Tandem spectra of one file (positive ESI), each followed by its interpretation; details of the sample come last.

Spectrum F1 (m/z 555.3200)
70.0656 <376> [C4H8N+], 72.0811 <305> [C4H10N+], 84.0809 <140> [C5H10N+], 86.0967 <344> [C5H12N+],
100.0758 <999> [C5H10NO+], 110.0718 <53> [C5H8N3+], 129.1023 <113> [C6H13N2O+], 136.0762 <67> [C8H10NO+],
155.1181 <185> [C8H15N2O+], 169.1338 <140> [C9H17N2O+], 171.1494 <156> [C9H19N2O+], 197.1284 <48> [C10H17N2O2+],
537.3094 <119> [C30H41N4O5+ (H2O lost)], 555.3190 <361> [C30H43N4O6+ (precursor)]
-> Best ion formula, uncertain: C30H43N4O6+. A better scan would help confirm this. Estimated probability 0.67. It comes off at 2.0 min.

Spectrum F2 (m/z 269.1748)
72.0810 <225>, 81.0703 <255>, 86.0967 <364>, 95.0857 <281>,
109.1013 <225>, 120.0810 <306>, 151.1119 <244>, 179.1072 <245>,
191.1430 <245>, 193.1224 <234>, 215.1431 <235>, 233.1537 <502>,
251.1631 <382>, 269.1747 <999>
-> Precursor loses 2 H2O to 233.1537, 3 H2O to 215.1431. Fragments with one fitting formula: 120.0810 C8H10N+, 109.1013 C8H13+, 95.0857 C7H11+, 86.0967 C5H12N+, 81.0703 C6H9+, 72.0810 C4H10N+. It comes off at 1.9 min.

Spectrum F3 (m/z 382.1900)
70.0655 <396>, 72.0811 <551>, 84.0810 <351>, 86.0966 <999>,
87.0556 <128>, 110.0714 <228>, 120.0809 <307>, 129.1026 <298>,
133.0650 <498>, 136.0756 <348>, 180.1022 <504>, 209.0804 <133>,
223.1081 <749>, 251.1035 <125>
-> Fragments with one fitting formula: 120.0809 C8H10N+, 87.0556 C3H7N2O+, 86.0966 C5H12N+, 84.0810 C5H10N+, 72.0811 C4H10N+, 70.0655 C4H8N+. It comes off at 2.0 min.

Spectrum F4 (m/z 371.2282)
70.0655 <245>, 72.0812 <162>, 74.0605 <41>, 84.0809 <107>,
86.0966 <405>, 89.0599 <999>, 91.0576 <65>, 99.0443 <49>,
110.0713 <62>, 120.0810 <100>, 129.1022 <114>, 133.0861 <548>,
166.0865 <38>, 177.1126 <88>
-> Formula candidates: C17H31N4O5+ 0.13. Fragments with one fitting formula: 120.0810 C8H10N+, 89.0599 C4H9O2+, 86.0966 C5H12N+, 84.0809 C5H10N+, 72.0812 C4H10N+, 70.0655 C4H8N+. It comes off at 2.0 min.

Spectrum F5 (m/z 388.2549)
72.0811 <27>, 86.0966 <124>, 87.0442 <34>, 89.0599 <999> [C4H9O2+],
90.0631 <40>, 133.0860 <591> [C6H13O3+], 134.0894 <38>, 173.1287 <98>,
177.1124 <172> [C8H17O4+], 189.1235 <41>, 201.1234 <42>, 283.1746 <26>,
371.2281 <199> [C16H35O9+ (NH3 lost)], 372.2317 <40>
-> [M+NH4]+ of C16H34O9, probably Octaethylene glycol, OCCOCCOCCOCCOCCOCCOCCOCCO. Estimated probability 0.88. It comes off at 2.0 min.
Chance of each structure for C16H34O9 [M+NH4]+: 0.88 Octaethylene glycol, OCCOCCOCCOCCOCCOCCOCCOCCO | 0.12 other

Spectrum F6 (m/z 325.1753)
70.0655 <79> [C4H8N+], 72.0811 <74> [C4H10N+], 84.0810 <448> [C5H10N+], 86.0966 <154> [C5H12N+],
101.0599 <90> [C5H9O2+], 112.0758 <672> [C6H10NO+], 120.0809 <98> [C8H10N+], 130.0864 <999> [C6H12NO2+ (C10H13NO3 lost)],
140.0707 <580> [C7H10NO2+ (C9H15NO3 lost)], 163.0870 <67> [C9H11N2O+ (C7H14O4 lost)], 181.0973 <590> [C9H13N2O2+ (C7H12O3 lost)], 182.1010 <85>,
307.1644 <122> [C16H23N2O4+ (H2O lost)], 325.1758 <303> [C16H25N2O5+ (precursor)]
-> Best ion formula, uncertain: C16H25N2O5+. This spectrum alone may not be enough to confirm it. Estimated probability 0.71. It comes off at 2.0 min.

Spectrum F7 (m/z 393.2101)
70.0655 <240> [C4H8N+], 72.0812 <110> [C4H10N+], 84.0811 <69> [C5H10N+], 86.0966 <216> [C5H12N+],
120.0810 <73> [C8H10N+], 129.1023 <46> [C6H13N2O+], 136.0759 <39> [C8H10NO+], 166.0863 <52> [C9H12NO2+],
183.1125 <40> [C9H15N2O2+], 185.1653 <50> [C10H21N2O+], 201.1240 <36>, 213.1631 <47>,
279.1342 <57> [C14H19N2O4+ (C3H11N2NaO lost)], 393.2102 <999> [C17H30N4NaO5+ (precursor)]
-> Best ion formula, uncertain: C17H30N4NaO5+. This spectrum alone may not be enough to confirm it. Estimated probability 0.58. It comes off at 2.0 min.

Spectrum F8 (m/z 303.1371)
70.0655 <201> [C4H8N+], 72.0812 <121> [C4H10N+], 84.0811 <178> [C5H10N+], 86.0966 <350> [C5H12N+],
99.0554 <125> [C4H7N2O+], 120.0810 <174> [C8H10N+ (C5H13NO4S lost)], 142.0867 <140> [C7H12NO2+ (C6H11NO2S lost)], 144.1022 <272> [C7H14NO2+ (C6H9NO2S lost)],
159.0590 <312> [C6H11N2OS+ (C7H12O3 lost)], 184.0968 <127> [C9H14NO3+ (C4H9NOS lost)], 267.1006 <165>, 285.1123 <135>,
285.1841 <214>, 303.1375 <999> [C13H23N2O4S+ (precursor)]
-> Best ion formula, uncertain: C13H23N2O4S+. Estimated probability 0.55. It comes off at 2.0 min.

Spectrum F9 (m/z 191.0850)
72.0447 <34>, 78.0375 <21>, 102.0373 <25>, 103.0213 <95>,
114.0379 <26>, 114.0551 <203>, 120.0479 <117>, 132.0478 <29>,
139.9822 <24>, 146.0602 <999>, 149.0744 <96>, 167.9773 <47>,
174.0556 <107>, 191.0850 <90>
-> C7H15N2O2S+; most likely C7H14N2O2S as [M+H]+. No structure assigned. Some main peaks are unassigned, so the spectrum may be mixed. It comes off at 2.0 min.

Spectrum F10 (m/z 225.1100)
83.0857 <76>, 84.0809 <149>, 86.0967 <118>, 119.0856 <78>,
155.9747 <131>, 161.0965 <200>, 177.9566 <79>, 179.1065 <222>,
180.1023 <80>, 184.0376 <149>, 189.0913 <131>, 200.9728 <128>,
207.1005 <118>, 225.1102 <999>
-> Precursor loses H2O to 207.1005. Fragments with one fitting formula: 86.0967 C5H12N+, 84.0809 C5H10N+, 83.0857 C6H11+. It comes off at 2.0 min.

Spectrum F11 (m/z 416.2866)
70.0655 <396>, 72.0812 <481>, 84.0811 <206>, 86.0966 <999>,
89.0599 <296> [C4H9O2+], 110.0714 <393>, 120.0810 <114>, 129.1024 <250>,
133.0860 <262> [C6H13O3+], 143.1181 <156>, 177.1124 <108> [C8H17O4+], 186.1237 <199>,
201.1246 <103>, 371.2270 <163> [C16H35O9+ (C2H7N lost)]
-> Best ion formula, uncertain: C18H42NO9+. Likely class: Organooxygen compounds. A better scan would help confirm this. Estimated probability 0.81. It comes off at 2.0 min.

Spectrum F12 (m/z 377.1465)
56.0500 <99> [C3H6N+], 69.0339 <134> [C4H5O+], 70.0655 <270> [C4H8N+], 72.0811 <201> [C4H10N+],
84.0809 <153> [C5H10N+], 86.0966 <486> [C5H12N+], 99.0444 <97> [C5H7O2+], 104.0528 <217>,
120.0809 <173> [C8H10N+], 129.1023 <153> [C6H13N2O+], 136.0757 <89> [C8H10NO+], 243.0877 <955>,
244.0912 <136>, 377.1463 <999> [C17H21N4O6+ (precursor)]
-> [M+H]+ of C17H20N4O6, probably Riboflavin, Cc1cc2nc3c(=O)[nH]c(=O)nc-3n(CC(O)C(O)C(O)CO)c2cc1C. Estimated probability 0.86. It comes off at 2.0 min.
Chance of each structure for C17H20N4O6 [M+H]+: 0.86 Riboflavin, Cc1cc2nc3c(=O)[nH]c(=O)nc-3n(CC(O)C(O)C(O)CO)c2cc1C | 0.14 other

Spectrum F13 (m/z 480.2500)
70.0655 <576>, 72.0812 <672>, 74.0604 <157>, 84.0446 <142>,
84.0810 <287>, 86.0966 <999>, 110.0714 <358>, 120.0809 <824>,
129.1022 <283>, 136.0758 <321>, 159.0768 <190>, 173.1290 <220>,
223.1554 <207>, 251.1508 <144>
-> Formula candidates: C27H34N3O5+ 0.09. Fragments with one fitting formula: 120.0809 C8H10N+, 86.0966 C5H12N+, 84.0810 C5H10N+, 84.0446 C4H6NO+, 74.0604 C3H8NO+, 72.0812 C4H10N+, 70.0655 C4H8N+. It comes off at 2.0 min.

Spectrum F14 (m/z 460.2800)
70.0655 <283> [C4H8N+], 72.0811 <129> [C4H10N+], 84.0445 <89> [C4H6NO+], 84.0810 <94> [C5H10N+],
86.0966 <999> [C5H12N+], 110.0713 <67> [C5H8N3+], 129.1025 <97> [C6H13N2O+], 130.0500 <337> [C5H8NO3+],
147.0766 <871> [C5H11N2O3+], 173.1287 <723> [C8H17N2O2+], 201.1236 <493> [C9H17N2O3+], 243.1339 <79> [C11H19N2O4+],
260.1605 <435> [C11H22N3O4+], 261.1646 <64>
-> C20H38N5O7+; most likely C20H37N5O7 as [M+H]+. No structure assigned. A better scan would help confirm this. Estimated probability 0.87. It comes off at 2.0 min.

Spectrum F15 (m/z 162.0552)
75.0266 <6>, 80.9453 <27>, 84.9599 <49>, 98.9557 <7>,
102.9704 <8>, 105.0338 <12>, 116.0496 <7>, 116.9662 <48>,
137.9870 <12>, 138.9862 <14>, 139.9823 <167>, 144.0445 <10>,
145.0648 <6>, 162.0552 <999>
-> Probably not a sample metabolite as such: magnesium adduct ion, MgC3H12N3OS+. Estimated probability 0.56. It comes off at 2.0 min.

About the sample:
Organism or sample type: Rattus norvegicus
Acquired on: Q Exactive
Study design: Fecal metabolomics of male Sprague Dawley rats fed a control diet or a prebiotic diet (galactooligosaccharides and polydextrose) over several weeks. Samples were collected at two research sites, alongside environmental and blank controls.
Material: feces
Title: ONR RatStudy
MassIVE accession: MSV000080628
